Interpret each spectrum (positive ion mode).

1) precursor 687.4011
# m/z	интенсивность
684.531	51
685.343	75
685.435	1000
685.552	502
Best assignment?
Tentative composition C44H56NaO5+. Another ion of the same compound would help confirm this. RT = 13.6 min

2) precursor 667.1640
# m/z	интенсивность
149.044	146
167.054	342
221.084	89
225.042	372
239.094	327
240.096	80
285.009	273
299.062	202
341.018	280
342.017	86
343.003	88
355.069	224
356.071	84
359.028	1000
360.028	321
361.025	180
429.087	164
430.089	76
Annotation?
Reads as siloxane background ion. RT = 12.6 min

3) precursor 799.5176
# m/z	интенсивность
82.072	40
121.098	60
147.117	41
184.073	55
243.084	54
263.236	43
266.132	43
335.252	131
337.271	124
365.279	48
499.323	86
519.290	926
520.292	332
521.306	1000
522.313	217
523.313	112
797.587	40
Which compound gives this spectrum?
Tentative composition C45H77NaO8P+. Another ion of the same compound would help confirm this. RT = 13.4 min

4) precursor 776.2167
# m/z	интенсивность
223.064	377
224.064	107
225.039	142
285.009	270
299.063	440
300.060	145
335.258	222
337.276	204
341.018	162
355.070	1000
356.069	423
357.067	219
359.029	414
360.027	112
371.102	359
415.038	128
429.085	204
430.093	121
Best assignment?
Reads as siloxane background ion. RT = 13.5 min

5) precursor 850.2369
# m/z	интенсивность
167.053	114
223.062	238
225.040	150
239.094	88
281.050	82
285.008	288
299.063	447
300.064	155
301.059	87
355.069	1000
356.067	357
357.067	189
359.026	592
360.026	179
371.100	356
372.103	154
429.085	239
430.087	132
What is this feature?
Reads as siloxane background ion. RT = 14.3 min

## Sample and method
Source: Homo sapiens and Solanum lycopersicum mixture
Mass spectrometer: maXis
Preparation in this study: Extraction in 70/30 MeOH/water, Oasis HLB SPE, resuspension with amitriptyline internal standard. UHPLC on Kinetex C18 or C18 polar columns, Maxis II qTOF, positive mode, triplicate injections.
Sample metadata: extract: 70/30 methanol/water, SPE Oasis HLB; material: mixture of human serum (NIST SRM 1950), human fecal extracts and tomato seedling extract; serum percent: 0
Data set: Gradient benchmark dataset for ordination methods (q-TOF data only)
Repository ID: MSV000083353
